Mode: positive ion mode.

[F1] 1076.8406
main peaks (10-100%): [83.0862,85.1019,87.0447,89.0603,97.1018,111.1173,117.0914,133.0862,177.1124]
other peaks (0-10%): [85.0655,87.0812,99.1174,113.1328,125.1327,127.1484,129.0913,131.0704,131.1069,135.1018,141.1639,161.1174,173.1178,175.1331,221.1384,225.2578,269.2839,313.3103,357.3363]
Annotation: C56H118NO17+; most likely C56H114O17 as [M+NH4]+. No structure assigned. Confidence 0.86. Elutes at 703 s.
Assigned peaks: 357.3363 C22H45O3+; 313.3103 C20H41O2+; 177.1124 C8H17O4+; 175.1331 C9H19O3+; 161.1174 C8H17O3+; 133.0862 C6H13O3+; 131.1069 C7H15O2+; 129.0913 C7H13O2+; 117.0914 C6H13O2+; 111.1173 C8H15+; 99.1174 C7H15+; 97.1018 C7H13+; 89.0603 C4H9O2+; 87.0447 C4H7O2+; 85.1019 C6H13+; 83.0862 C6H11+

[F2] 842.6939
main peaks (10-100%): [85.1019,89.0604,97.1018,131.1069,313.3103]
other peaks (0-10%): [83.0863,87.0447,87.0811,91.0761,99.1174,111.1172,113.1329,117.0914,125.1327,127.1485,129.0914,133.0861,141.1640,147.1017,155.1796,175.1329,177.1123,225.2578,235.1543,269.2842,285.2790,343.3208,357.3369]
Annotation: Ion formula probably C45H96NO12+. Confidence 0.61. Elutes at 704 s.
Assigned peaks: 343.3208 C21H43O3+; 313.3103 C20H41O2+; 285.2790 C18H37O2+; 131.1069 C7H15O2+; 117.0914 C6H13O2+; 111.1172 C8H15+; 99.1174 C7H15+; 97.1018 C7H13+; 87.0447 C4H7O2+; 85.1019 C6H13+; 83.0863 C6H11+

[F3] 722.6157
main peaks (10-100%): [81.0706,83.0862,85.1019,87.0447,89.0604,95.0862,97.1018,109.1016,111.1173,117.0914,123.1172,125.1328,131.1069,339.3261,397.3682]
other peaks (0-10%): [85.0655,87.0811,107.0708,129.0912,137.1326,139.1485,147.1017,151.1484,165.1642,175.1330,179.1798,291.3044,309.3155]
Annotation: Ion formula probably C40H84NO9+. Confidence 0.52. Elutes at 704 s.
Assigned peaks: 397.3682 C25H49O3+; 339.3261 C22H43O2+; 309.3155 C21H41O+; 147.1017 C7H15O3+; 139.1485 C10H19+; 137.1326 C10H17+; 131.1069 C7H15O2+; 129.0912 C7H13O2+; 125.1328 C9H17+; 123.1172 C9H15+; 117.0914 C6H13O2+; 111.1173 C8H15+; 109.1016 C8H13+; 97.1018 C7H13+; 95.0862 C7H11+; 87.0447 C4H7O2+; 85.1019 C6H13+; 83.0862 C6H11+; 81.0706 C6H9+

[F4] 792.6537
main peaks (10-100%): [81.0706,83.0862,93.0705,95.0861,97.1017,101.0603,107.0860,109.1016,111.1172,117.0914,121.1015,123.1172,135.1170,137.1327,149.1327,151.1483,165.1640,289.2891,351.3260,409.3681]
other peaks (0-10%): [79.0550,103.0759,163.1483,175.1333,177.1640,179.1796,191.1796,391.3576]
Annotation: By mass alone: 165.1640 C12H21+, 163.1483 C12H19+, 151.1483 C11H19+, 149.1327 C11H17+, 137.1327 C10H17+, 135.1170 C10H15+, 123.1172 C9H15+, 121.1015 C9H13+, 117.0914 C6H13O2+, 111.1172 C8H15+, 109.1016 C8H13+, 107.0860 C8H11+, 103.0759 C5H11O2+, 101.0603 C5H9O2+, 97.1017 C7H13+, 95.0861 C7H11+, 93.0705 C7H9+, 83.0862 C6H11+, 81.0706 C6H9+, 79.0550 C6H7+. No formula scored well. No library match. Elutes at 704 s.

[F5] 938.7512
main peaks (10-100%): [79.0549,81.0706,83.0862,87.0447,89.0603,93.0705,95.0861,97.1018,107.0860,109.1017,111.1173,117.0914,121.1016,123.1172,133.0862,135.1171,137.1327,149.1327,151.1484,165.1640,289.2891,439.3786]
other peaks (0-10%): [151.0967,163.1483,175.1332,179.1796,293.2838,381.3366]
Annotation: By mass alone: 165.1640 C12H21+, 163.1483 C12H19+, 151.1484 C11H19+, 149.1327 C11H17+, 137.1327 C10H17+, 135.1171 C10H15+, 133.0862 C6H13O3+, 123.1172 C9H15+, 121.1016 C9H13+, 117.0914 C6H13O2+, 111.1173 C8H15+, 109.1017 C8H13+, 107.0860 C8H11+, 97.1018 C7H13+, 95.0861 C7H11+, 93.0705 C7H9+, 89.0603 C4H9O2+, 87.0447 C4H7O2+, 83.0862 C6H11+, 81.0706 C6H9+, 79.0549 C6H7+. No formula scored well. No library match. Elutes at 704 s.

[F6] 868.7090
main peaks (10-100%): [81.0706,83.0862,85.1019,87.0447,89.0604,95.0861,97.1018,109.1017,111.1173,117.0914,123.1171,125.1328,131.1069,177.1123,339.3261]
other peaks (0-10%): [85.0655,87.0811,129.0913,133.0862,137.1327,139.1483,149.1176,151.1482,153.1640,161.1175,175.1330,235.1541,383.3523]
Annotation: Ion formula probably C47H98NO12+. Confidence 0.55. Elutes at 705 s.
Assigned peaks: 339.3261 C22H43O2+; 235.1541 C11H23O5+; 175.1330 C9H19O3+; 139.1483 C10H19+; 137.1327 C10H17+; 131.1069 C7H15O2+; 125.1328 C9H17+; 123.1171 C9H15+; 117.0914 C6H13O2+; 111.1173 C8H15+; 109.1017 C8H13+; 97.1018 C7H13+; 95.0861 C7H11+; 87.0811 C5H11O+; 87.0447 C4H7O2+; 85.1019 C6H13+; 83.0862 C6H11+; 81.0706 C6H9+

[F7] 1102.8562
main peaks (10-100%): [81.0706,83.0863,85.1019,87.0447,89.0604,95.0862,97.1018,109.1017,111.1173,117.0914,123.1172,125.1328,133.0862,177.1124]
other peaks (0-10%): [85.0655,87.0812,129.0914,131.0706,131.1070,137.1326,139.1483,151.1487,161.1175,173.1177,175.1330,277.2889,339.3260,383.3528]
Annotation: By mass alone: 161.1175 C8H17O3+, 137.1326 C10H17+, 133.0862 C6H13O3+, 131.1070 C7H15O2+, 129.0914 C7H13O2+, 125.1328 C9H17+, 123.1172 C9H15+, 117.0914 C6H13O2+, 111.1173 C8H15+, 109.1017 C8H13+, 97.1018 C7H13+, 95.0862 C7H11+, 89.0604 C4H9O2+, 87.0447 C4H7O2+, 85.1019 C6H13+, 83.0863 C6H11+, 81.0706 C6H9+. No formula scored well. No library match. Elutes at 707 s.

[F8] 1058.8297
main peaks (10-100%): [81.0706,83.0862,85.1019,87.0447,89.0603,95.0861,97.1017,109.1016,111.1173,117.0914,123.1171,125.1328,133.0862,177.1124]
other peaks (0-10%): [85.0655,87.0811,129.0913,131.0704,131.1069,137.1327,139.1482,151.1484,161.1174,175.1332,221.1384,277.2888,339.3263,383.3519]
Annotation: Ion formula probably C56H116NO16+. This ion alone may not settle the call. Confidence 0.84. Elutes at 707 s.
Assigned peaks: 383.3519 C24H47O3+; 339.3263 C22H43O2+; 175.1332 C9H19O3+; 161.1174 C8H17O3+; 151.1484 C11H19+; 137.1327 C10H17+; 131.1069 C7H15O2+; 129.0913 C7H13O2+; 125.1328 C9H17+; 123.1171 C9H15+; 117.0914 C6H13O2+; 111.1173 C8H15+; 109.1016 C8H13+; 97.1017 C7H13+; 95.0861 C7H11+; 87.0811 C5H11O+; 87.0447 C4H7O2+; 85.1019 C6H13+; 85.0655 C5H9O+; 83.0862 C6H11+; 81.0706 C6H9+

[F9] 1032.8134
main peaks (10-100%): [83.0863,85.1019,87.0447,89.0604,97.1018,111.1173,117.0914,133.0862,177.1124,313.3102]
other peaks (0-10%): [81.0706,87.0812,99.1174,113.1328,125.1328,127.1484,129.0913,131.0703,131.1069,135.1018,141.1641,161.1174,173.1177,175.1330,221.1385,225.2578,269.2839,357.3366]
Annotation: Ion formula probably C54H114NO16+. Confidence 0.58. Elutes at 708 s.
Assigned peaks: 357.3366 C22H45O3+; 313.3102 C20H41O2+; 269.2839 C18H37O+; 175.1330 C9H19O3+; 161.1174 C8H17O3+; 131.1069 C7H15O2+; 125.1328 C9H17+; 117.0914 C6H13O2+; 111.1173 C8H15+; 99.1174 C7H15+; 97.1018 C7H13+; 87.0447 C4H7O2+; 85.1019 C6H13+; 83.0863 C6H11+

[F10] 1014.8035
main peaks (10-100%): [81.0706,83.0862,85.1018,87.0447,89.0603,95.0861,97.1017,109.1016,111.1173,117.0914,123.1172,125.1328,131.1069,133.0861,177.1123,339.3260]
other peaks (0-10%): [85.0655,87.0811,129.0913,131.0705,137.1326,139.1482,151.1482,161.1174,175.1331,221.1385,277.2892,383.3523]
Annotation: By mass alone: 137.1326 C10H17+, 133.0861 C6H13O3+, 131.1069 C7H15O2+, 129.0913 C7H13O2+, 125.1328 C9H17+, 123.1172 C9H15+, 117.0914 C6H13O2+, 111.1173 C8H15+, 109.1016 C8H13+, 97.1017 C7H13+, 95.0861 C7H11+, 89.0603 C4H9O2+, 87.0447 C4H7O2+, 85.1018 C6H13+, 83.0862 C6H11+, 81.0706 C6H9+. No formula scored well. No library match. Elutes at 710 s.

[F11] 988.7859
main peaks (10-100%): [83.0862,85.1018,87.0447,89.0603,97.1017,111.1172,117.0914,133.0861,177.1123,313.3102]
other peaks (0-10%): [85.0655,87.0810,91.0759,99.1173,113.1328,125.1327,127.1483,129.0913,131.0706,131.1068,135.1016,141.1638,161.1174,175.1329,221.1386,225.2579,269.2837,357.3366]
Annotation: By mass alone: 133.0861 C6H13O3+, 131.1068 C7H15O2+, 117.0914 C6H13O2+, 111.1172 C8H15+, 99.1173 C7H15+, 97.1017 C7H13+, 89.0603 C4H9O2+, 87.0447 C4H7O2+, 85.1018 C6H13+, 83.0862 C6H11+. No formula scored well. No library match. Elutes at 711 s.

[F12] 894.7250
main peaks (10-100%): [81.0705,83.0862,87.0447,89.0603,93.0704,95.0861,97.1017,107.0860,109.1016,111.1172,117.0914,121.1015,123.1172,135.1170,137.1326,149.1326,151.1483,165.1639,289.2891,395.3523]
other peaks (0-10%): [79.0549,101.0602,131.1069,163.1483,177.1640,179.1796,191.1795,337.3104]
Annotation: By mass alone: 165.1639 C12H21+, 163.1483 C12H19+, 151.1483 C11H19+, 149.1326 C11H17+, 137.1326 C10H17+, 135.1170 C10H15+, 131.1069 C7H15O2+, 123.1172 C9H15+, 121.1015 C9H13+, 117.0914 C6H13O2+, 111.1172 C8H15+, 109.1016 C8H13+, 107.0860 C8H11+, 101.0602 C5H9O2+, 97.1017 C7H13+, 95.0861 C7H11+, 93.0704 C7H9+, 89.0603 C4H9O2+, 87.0447 C4H7O2+, 83.0862 C6H11+, 81.0705 C6H9+, 79.0549 C6H7+. No formula scored well. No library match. Elutes at 712 s.

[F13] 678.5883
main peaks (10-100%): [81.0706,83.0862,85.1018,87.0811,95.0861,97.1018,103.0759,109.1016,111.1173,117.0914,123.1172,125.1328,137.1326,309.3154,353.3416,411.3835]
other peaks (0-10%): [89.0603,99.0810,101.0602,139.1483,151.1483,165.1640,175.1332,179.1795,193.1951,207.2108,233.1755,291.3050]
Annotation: Ion formula probably C38H80NO8+. This ion alone may not settle the call. Confidence 0.85. Elutes at 712 s.
Assigned peaks: 353.3416 C23H45O2+; 309.3154 C21H41O+; 291.3050 C21H39+; 179.1795 C13H23+; 175.1332 C9H19O3+; 165.1640 C12H21+; 151.1483 C11H19+; 139.1483 C10H19+; 137.1326 C10H17+; 125.1328 C9H17+; 123.1172 C9H15+; 117.0914 C6H13O2+; 111.1173 C8H15+; 109.1016 C8H13+; 103.0759 C5H11O2+; 101.0602 C5H9O2+; 97.1018 C7H13+; 95.0861 C7H11+; 87.0811 C5H11O+; 85.1018 C6H13+; 83.0862 C6H11+; 81.0706 C6H9+

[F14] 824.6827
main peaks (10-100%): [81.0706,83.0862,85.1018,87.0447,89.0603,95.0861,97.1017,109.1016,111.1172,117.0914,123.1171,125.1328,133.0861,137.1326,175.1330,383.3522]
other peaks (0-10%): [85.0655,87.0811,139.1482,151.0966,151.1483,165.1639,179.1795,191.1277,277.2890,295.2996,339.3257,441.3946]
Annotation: By mass alone: 165.1639 C12H21+, 151.1483 C11H19+, 139.1482 C10H19+, 137.1326 C10H17+, 133.0861 C6H13O3+, 125.1328 C9H17+, 123.1171 C9H15+, 117.0914 C6H13O2+, 111.1172 C8H15+, 109.1016 C8H13+, 97.1017 C7H13+, 95.0861 C7H11+, 89.0603 C4H9O2+, 87.0811 C5H11O+, 87.0447 C4H7O2+, 85.1018 C6H13+, 83.0862 C6H11+, 81.0706 C6H9+. No formula scored well. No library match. Elutes at 712 s.

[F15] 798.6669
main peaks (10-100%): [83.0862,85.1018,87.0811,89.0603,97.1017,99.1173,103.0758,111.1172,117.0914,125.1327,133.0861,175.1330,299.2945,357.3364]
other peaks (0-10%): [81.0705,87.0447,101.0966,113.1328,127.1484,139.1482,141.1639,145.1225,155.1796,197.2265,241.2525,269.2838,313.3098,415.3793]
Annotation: By mass alone: 141.1639 C10H21+, 139.1482 C10H19+, 133.0861 C6H13O3+, 127.1484 C9H19+, 125.1327 C9H17+, 117.0914 C6H13O2+, 113.1328 C8H17+, 111.1172 C8H15+, 103.0758 C5H11O2+, 99.1173 C7H15+, 97.1017 C7H13+, 89.0603 C4H9O2+, 87.0811 C5H11O+, 87.0447 C4H7O2+, 85.1018 C6H13+, 83.0862 C6H11+. No formula scored well. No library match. Elutes at 714 s.

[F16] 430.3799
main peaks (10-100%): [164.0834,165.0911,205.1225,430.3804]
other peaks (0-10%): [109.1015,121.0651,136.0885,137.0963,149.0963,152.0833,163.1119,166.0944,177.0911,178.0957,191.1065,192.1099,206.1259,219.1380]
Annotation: No formula scored well. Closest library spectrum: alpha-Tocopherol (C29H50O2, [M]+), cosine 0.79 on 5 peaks; too weak to name it. Elutes at 717 s.

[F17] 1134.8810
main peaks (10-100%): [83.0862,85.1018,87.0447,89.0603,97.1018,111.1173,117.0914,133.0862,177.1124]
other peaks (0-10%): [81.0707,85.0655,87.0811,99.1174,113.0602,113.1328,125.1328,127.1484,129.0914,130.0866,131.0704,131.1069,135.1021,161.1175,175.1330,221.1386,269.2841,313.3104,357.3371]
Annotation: By mass alone: 161.1175 C8H17O3+, 133.0862 C6H13O3+, 131.1069 C7H15O2+, 117.0914 C6H13O2+, 111.1173 C8H15+, 99.1174 C7H15+, 97.1018 C7H13+, 89.0603 C4H9O2+, 87.0447 C4H7O2+, 85.1018 C6H13+, 83.0862 C6H11+. No formula scored well. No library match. Elutes at 717 s.

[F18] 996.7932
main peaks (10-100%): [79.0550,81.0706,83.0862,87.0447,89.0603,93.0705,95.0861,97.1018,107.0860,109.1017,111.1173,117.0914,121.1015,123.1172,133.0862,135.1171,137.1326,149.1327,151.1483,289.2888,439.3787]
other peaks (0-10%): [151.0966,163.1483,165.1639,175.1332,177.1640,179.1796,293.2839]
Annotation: By mass alone: 165.1639 C12H21+, 163.1483 C12H19+, 151.1483 C11H19+, 149.1327 C11H17+, 137.1326 C10H17+, 135.1171 C10H15+, 133.0862 C6H13O3+, 123.1172 C9H15+, 121.1015 C9H13+, 117.0914 C6H13O2+, 111.1173 C8H15+, 109.1017 C8H13+, 107.0860 C8H11+, 97.1018 C7H13+, 95.0861 C7H11+, 93.0705 C7H9+, 89.0603 C4H9O2+, 87.0447 C4H7O2+, 83.0862 C6H11+, 81.0706 C6H9+, 79.0550 C6H7+. No formula scored well. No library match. Elutes at 718 s.

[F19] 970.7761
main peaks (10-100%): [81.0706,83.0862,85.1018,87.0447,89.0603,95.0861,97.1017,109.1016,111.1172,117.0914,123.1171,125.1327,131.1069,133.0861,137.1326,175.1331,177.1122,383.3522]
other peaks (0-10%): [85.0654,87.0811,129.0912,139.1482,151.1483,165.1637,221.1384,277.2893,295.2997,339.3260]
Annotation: By mass alone: 151.1483 C11H19+, 137.1326 C10H17+, 133.0861 C6H13O3+, 131.1069 C7H15O2+, 125.1327 C9H17+, 123.1171 C9H15+, 117.0914 C6H13O2+, 111.1172 C8H15+, 109.1016 C8H13+, 97.1017 C7H13+, 95.0861 C7H11+, 89.0603 C4H9O2+, 87.0811 C5H11O+, 87.0447 C4H7O2+, 85.1018 C6H13+, 83.0862 C6H11+, 81.0706 C6H9+. No formula scored well. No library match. Elutes at 719 s.

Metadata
Source: Mus musculus
Mass spectrometer: Q Exactive
Preparation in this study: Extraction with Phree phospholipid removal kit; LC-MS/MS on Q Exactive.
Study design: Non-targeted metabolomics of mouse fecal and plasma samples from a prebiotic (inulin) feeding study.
Treatment: inulin prebiotic
Extract: Phree phospholipid removal kit
Material: feces
Study: Plasma and Fecal Samples
MassIVE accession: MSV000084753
